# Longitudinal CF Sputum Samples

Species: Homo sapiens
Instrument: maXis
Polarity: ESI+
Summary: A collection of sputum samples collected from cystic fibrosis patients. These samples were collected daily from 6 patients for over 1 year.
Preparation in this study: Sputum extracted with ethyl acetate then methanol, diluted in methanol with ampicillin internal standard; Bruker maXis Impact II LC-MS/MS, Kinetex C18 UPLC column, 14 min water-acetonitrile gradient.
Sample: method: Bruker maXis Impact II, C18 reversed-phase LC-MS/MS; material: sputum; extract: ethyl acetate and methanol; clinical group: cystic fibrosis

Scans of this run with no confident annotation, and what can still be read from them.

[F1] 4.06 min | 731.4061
120.0815 208
185.0894 236 C6H11N5O2+•
215.1376 732 C10H19N2O3+
242.1500 553
259.1762 339
276.1329 312 C14H18N3O3+
299.1692 404
330.1417 221 C17H20N3O4+
362.2054 662
370.2058 645
387.1628 201
415.2524 564
472.2525 510
489.2819 429
490.2691 203
517.2717 999
518.2756 478
731.3972 436 C35H55N8O9+ precursor
Assignment: Likely formula C35H54N8O9 ([M+H]+, ion C35H55N8O9+). Class: Polypeptides. Confidence 0.77.

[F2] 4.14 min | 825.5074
155.0797 35
199.1812 41
227.1742 127 C12H23N2O2+
284.1223 195
340.2560 53
369.2147 47 C22H29N2O3+
397.2059 237
482.3028 31
486.2547 999
487.2583 271
488.2603 56
510.2896 54
599.3370 131
600.3399 34
623.3732 66
624.3816 51 C32H54N3O9+
736.4604 34
825.5092 138 C39H69N8O11+ precursor
Assignment: Tentative composition C39H69N8O11+. Confidence 0.76.

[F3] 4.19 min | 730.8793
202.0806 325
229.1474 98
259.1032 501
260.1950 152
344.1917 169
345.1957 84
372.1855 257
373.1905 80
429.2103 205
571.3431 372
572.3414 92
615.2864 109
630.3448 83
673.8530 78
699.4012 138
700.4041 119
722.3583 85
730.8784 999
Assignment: Not annotated.

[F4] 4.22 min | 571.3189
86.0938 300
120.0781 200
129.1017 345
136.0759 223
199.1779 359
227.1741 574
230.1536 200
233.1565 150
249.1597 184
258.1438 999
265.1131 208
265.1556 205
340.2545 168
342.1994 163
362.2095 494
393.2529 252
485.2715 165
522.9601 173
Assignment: Small ions: 129.1017 C6H13N2O+.

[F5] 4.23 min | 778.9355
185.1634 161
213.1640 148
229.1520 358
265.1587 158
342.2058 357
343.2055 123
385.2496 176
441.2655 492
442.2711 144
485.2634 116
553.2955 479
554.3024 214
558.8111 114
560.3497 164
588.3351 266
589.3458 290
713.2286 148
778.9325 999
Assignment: Not annotated.

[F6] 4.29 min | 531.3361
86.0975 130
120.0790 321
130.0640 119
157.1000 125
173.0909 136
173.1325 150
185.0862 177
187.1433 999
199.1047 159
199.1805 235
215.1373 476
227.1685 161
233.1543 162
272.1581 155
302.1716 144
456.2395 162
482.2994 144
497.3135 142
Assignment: Small ions: 173.0909 C7H13N2O3+, 157.1000 C12H13+, 130.0640 C9H8N+.

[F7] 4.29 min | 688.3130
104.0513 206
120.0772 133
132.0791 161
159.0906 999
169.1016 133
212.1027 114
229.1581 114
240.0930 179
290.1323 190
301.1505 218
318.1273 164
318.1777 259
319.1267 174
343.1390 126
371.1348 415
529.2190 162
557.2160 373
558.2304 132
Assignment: Small ions: 159.0906 C10H11N2+, 132.0791 C9H10N+. Commonly read as 159.0906 (tryptophan immonium), though other structures fit.

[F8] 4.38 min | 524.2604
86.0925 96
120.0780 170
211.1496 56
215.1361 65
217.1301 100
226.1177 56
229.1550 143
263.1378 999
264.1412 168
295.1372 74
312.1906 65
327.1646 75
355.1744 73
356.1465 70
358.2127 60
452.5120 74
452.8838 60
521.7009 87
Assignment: Tentative composition C30H38NO7+. This scan alone may not settle the call.

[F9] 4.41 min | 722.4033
86.0956 95 C5H12N+
104.0494 86 C7H6N+
201.0713 107
212.1015 94 C9H14N3O3+
246.0898 999
247.0910 110
314.1498 154
325.1813 156
359.1745 838
360.1755 176
424.2499 92
427.2284 115
472.2585 359
509.2663 100
555.3179 84
570.3566 198
571.3255 196 C25H48N4NaO9+
722.4111 205
Assignment: Likely formula C32H57N7O10 ([M+Na]+, ion C32H57N7NaO10+). This ion alone may not settle the call. Confidence 0.84.

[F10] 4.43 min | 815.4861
200.1391 965
228.1348 999
229.1345 200
231.0968 300
245.1836 320 C12H25N2O3+
326.1684 326 C15H24N3O5+
341.2151 820
344.1779 404
424.2561 335 C25H34N3O3+
442.2628 392
457.2687 372
553.2975 679 C29H45O10+
554.2979 347 C22H44N5O11+
571.3054 694
572.3094 184
684.3876 537
685.3979 238
815.4833 281 C37H67N8O12+ precursor
Assignment: Tentative composition C37H67N8O12+. Confidence 0.56.

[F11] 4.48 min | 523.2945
86.0972 171
104.0531 121 C4H10NS+
110.0686 111
120.0832 120 C5H14NS+
130.0638 119 C9H8N+
132.0827 74 C6H14NS+
132.0985 79
157.1035 93 C9H17S+
172.1147 264 C9H18NS+
217.1360 999 C10H21N2OS+
218.1360 131
231.1168 91
245.1331 166 C16H21S+
263.1304 109
332.1490 86
352.8994 76
428.1362 76
488.2357 73
Assignment: Likely formula C26H42N4O5S ([M+H]+, ion C26H43N4O5S+). This scan alone may not settle the call. Confidence 0.70.

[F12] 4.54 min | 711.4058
136.0723 421
157.0990 163
171.1080 328
186.1201 172
213.1606 356
249.1604 888
270.1792 473 C13H24N3O3+
277.1528 999 C15H21N2O3+
279.1683 263 C15H23N2O3+
334.1711 322
346.2174 157
376.2245 303 C25H30NO2+
382.1596 149
433.2443 383
435.2623 191 C27H35N2O3+
447.2589 231
518.3366 283
699.3866 153
Assignment: Likely formula C37H54N6O8 ([M+H]+, ion C37H55N6O8+). Class: Carboxylic acids and derivatives. This scan alone may not settle the call. Confidence 0.87.

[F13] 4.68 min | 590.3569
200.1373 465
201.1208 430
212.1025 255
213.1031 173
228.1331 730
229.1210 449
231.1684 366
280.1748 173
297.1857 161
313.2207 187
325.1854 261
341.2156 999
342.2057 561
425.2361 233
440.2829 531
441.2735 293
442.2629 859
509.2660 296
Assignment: No annotation.

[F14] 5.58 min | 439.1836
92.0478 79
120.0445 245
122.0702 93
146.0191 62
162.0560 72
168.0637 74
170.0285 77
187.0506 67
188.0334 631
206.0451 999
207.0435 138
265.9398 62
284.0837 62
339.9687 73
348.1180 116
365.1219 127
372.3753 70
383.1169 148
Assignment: Precursor loses C3H9NO2 to 348.1180. Small ions: 122.0702 C6H8N3+.

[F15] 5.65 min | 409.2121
92.0483 24
116.0482 27
156.9793 22
164.1013 48
166.0606 25
171.0671 28
172.0380 564 C10H6NO2+
173.0419 102
190.0479 999 C10H8NO3+
191.0505 104
263.0789 42 C16H11N2O2+
281.0904 31
335.1363 186 C20H19N2O3+ (C4H10O lost)
336.1263 44
353.1520 62
354.1528 31
Assignment: Tentative composition C24H29N2O4+. This scan alone may not settle the call. Confidence 0.68.

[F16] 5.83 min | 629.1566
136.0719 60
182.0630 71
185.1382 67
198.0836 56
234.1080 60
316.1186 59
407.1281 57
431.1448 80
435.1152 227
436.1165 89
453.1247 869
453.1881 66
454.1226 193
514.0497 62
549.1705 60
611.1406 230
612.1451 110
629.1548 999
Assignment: Precursor loses C6H8O6 to 453.1247.

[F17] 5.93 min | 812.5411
127.0805 83
184.0739 999
207.9963 546
274.0988 121
289.2516 75 C20H33O+
308.1950 86 C14H31NO4P+
337.2702 110 C21H37O3+
456.2448 76
484.3160 76 C26H47NO5P+
522.7943 86
565.8966 80
605.5562 150
618.8510 76
627.5595 105
629.5504 243
630.5955 114
631.5675 87
810.6208 80
Assignment: Ion formula C44H79NO10P+; adduct and structure open. This scan alone may not settle the call. Confidence 0.91.

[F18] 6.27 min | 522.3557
95.0892 73
124.9975 216
169.0857 81 C9H13O3+
175.1490 84
184.0709 999
185.0741 212
197.1015 97
210.9752 76
223.1177 72
235.1401 95
304.1417 73
337.2725 278 C21H37O3+
339.1124 83
339.2831 164
350.2289 85
442.2522 73
451.0269 86
493.6699 83
Assignment: Tentative composition C26H53NO7P+. Confidence 0.59.

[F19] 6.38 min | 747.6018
184.0719 999
185.0733 101
203.1006 55 C8H15N2O4+
258.1497 38
265.2444 36
318.2953 33
331.1965 38
339.2854 42 C21H39O3+
341.3104 43
384.2431 33
396.2380 39
486.2595 34
576.8108 35
603.5341 166
604.5360 138 C35H75NO4P+
605.5508 355
606.5507 214
747.6036 82 C41H84N2O7P+ precursor
Assignment: Tentative composition C41H84N2O7P+. This scan alone may not settle the call. Confidence 0.76.

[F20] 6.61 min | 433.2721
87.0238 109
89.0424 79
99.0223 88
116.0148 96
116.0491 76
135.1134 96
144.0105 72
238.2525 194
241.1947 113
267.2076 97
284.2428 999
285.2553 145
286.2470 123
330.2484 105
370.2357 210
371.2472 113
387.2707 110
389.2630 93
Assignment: Small ions: 116.0491 C8H6N+.

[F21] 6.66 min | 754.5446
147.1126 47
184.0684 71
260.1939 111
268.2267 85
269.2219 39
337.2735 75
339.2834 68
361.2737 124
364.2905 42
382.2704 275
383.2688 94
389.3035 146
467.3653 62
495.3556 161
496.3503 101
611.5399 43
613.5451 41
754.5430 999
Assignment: No annotation.

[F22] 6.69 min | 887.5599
159.1117 82
275.1266 84 C16H19O4+
287.2340 101 C20H31O+
313.3459 78 C21H45O+
341.3165 92 C25H41+
454.2927 143
496.3320 89
516.2784 81
548.7964 76
625.5099 96 C34H74O7P+
627.4047 80 C34H59O10+
627.5325 999 C41H71O4+
628.5392 352 C41H72O4+•
629.5410 491
630.5532 364 C41H74O4+•
778.3608 82
815.9193 76
885.5546 118
Assignment: Probably PI 38:4, C47H83O13P, as [M+H]+. Confidence 0.75.

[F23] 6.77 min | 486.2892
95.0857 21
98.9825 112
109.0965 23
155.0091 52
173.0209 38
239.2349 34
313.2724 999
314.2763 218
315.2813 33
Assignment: Tentatively the lipid LPG 16:0 (C22H45O9P, [M+H]+). The selected precursor is its M+1 isotope peak. Confidence 0.51.

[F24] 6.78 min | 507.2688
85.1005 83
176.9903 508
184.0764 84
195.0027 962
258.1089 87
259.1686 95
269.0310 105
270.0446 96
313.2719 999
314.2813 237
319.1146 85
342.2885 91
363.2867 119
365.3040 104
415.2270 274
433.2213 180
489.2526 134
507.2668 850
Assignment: Tentative composition C22H45NaO9P+. This scan alone may not settle the call.

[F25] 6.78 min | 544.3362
86.0929 123
104.1088 110
105.1109 62
124.9992 69
146.9797 860
163.1465 75 C12H19+
164.9920 204 C2H7NaO5P+
181.0237 101
184.0715 579
208.0033 62
240.0959 143
278.9355 120
339.2872 999 C21H39O3+
340.2942 281
341.2962 170
485.2614 863 C23H43NaO7P+ (C3H9N lost)
486.2704 230
544.3406 164
Assignment: Likely formula C26H52NO7P ([M+Na]+, ion C26H52NNaO7P+). Class: Glycerophospholipids. Confidence 0.92.
